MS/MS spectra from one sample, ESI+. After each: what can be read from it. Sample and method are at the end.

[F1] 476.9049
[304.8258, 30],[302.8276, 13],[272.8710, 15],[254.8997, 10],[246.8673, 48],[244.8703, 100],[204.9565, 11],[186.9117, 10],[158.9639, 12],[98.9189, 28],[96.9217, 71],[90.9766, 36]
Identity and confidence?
Likely inorganic or metal-containing ion. (p = 0.80). Elutes at 35 s.

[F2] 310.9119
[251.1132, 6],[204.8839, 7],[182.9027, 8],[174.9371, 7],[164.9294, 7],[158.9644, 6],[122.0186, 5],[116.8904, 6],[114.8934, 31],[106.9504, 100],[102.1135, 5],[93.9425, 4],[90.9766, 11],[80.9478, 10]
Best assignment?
Likely inorganic or metal-containing ion. (p = 0.80). Elutes at 35 s.

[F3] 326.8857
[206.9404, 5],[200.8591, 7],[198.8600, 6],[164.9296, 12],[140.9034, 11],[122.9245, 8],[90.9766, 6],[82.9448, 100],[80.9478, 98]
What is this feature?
Likely inorganic or metal-containing ion. (p = 0.80). Elutes at 36 s.

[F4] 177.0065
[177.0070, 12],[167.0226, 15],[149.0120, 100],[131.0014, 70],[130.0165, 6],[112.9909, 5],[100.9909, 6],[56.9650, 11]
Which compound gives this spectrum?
Likely calcium adduct ion: CaC4H9O5+. (p = 0.97). Elutes at 33 s.

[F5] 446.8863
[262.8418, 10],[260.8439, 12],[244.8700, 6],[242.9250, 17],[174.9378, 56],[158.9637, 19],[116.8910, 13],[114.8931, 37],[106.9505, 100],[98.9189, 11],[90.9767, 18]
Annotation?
Likely inorganic or metal-containing ion. (p = 0.80). Elutes at 35 s.

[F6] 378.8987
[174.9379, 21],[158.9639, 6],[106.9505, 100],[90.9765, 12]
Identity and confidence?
Likely inorganic or metal-containing ion. (p = 0.80). Elutes at 35 s.

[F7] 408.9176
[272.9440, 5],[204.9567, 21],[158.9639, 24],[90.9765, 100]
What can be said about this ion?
Likely inorganic or metal-containing ion. (p = 0.80). Elutes at 34 s.

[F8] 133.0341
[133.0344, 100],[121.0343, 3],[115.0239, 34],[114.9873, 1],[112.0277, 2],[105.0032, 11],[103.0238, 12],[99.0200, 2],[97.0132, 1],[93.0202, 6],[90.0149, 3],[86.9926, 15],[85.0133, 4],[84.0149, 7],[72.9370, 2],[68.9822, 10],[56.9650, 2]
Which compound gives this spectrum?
Likely magnesium adduct ion: MgC3H9O4+. (p = 0.71). Elutes at 32 s.

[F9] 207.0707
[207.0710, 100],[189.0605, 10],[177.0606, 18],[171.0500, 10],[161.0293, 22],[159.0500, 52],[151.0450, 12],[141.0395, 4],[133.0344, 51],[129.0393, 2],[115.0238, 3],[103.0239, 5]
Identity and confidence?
Neutral losses: H2O to 189.0605, CH2O to 177.0606, 2 H2O to 171.0500, C2H6O to 161.0293. Elutes at 32 s.

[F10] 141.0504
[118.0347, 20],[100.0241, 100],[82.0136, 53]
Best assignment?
Likely magnesium adduct ion: MgC4H9N2O2+. (p = 0.66). Elutes at 32 s.

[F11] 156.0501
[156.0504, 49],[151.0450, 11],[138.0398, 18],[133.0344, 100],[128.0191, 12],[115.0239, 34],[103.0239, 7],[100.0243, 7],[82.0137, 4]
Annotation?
Likely magnesium adduct ion: MgC5H10NO3+. (p = 0.73). Elutes at 32 s.

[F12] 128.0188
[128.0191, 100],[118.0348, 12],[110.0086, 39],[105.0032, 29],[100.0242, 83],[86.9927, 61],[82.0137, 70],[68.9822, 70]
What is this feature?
Likely magnesium adduct ion: MgC3H6NO3+. (p = 0.69). Elutes at 31 s.

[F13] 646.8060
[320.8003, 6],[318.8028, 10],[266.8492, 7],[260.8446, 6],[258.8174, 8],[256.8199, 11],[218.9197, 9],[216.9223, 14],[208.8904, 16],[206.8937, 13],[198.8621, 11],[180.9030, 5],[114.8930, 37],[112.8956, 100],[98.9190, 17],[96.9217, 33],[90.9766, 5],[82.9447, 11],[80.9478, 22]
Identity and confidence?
Likely inorganic or metal-containing ion. (p = 0.65). Elutes at 36 s.

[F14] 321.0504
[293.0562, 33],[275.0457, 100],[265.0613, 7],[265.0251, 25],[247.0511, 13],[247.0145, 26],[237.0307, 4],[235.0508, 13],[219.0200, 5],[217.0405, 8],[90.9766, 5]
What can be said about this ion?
Neutral losses: CO to 293.0562, CH2O2 to 275.0457, C2H2O3 to 247.0511, C3H2O3 to 235.0508. Formula candidates: C12H14N2NaO5S+, score 0.14. Elutes at 33 s.

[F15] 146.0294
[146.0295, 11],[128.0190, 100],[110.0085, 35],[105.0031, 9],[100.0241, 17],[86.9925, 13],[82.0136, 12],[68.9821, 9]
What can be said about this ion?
Likely magnesium adduct ion: MgC3H8NO4+. (p = 0.95). Elutes at 32 s.

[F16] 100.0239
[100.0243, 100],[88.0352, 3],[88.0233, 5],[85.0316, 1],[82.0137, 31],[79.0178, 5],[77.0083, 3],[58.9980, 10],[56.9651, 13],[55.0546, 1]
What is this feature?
Likely magnesium adduct ion: MgC2H6NO2+. (p = 0.65). Elutes at 35 s.

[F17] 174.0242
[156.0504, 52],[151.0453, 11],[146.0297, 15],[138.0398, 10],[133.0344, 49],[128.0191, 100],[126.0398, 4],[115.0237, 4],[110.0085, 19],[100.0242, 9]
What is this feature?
Likely magnesium adduct ion: MgC5H7N2O2Na+. (p = 0.53). Elutes at 33 s.

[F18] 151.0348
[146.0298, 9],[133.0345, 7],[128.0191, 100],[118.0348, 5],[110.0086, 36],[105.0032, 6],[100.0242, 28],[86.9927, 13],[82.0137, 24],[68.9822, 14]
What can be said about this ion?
Likely magnesium adduct ion: MgC5H7N2O2+. (p = 0.79). Elutes at 31 s.

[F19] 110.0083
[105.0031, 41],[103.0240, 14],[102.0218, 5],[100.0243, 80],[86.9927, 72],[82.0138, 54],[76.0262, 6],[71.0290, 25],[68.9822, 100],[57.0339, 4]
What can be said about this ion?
Likely magnesium adduct ion: MgC3H4NO2+. (p = 0.97). Elutes at 31 s.

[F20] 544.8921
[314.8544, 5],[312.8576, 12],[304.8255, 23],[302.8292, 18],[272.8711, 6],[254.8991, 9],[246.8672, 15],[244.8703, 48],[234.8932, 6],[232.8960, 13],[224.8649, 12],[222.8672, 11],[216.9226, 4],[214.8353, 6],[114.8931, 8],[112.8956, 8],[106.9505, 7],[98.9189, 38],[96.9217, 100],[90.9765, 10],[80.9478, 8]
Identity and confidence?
Likely inorganic or metal-containing ion. (p = 0.80). Elutes at 35 s.

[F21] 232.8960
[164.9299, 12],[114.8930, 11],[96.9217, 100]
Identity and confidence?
Likely salt cluster ion: C2O2ClF3Na2K+. This scan alone may not settle the call. (p = 0.94). Elutes at 37 s.

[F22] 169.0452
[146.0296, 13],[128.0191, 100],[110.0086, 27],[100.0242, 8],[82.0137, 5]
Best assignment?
Likely magnesium adduct ion: MgC5H9N2O3+. (p = 0.93). Elutes at 33 s.

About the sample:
Source: Equus quagga boehmi
Acquired on: Q Exactive
Study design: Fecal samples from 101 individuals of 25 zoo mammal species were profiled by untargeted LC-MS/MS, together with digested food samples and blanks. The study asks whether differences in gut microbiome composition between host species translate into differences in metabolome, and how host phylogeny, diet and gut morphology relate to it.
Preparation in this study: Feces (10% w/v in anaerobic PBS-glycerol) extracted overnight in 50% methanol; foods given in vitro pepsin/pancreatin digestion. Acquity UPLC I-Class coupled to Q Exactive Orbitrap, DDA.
Sample metadata: method: LC-MS/MS, Q Exactive, DDA; material: feces; extract: 50% methanol
Title: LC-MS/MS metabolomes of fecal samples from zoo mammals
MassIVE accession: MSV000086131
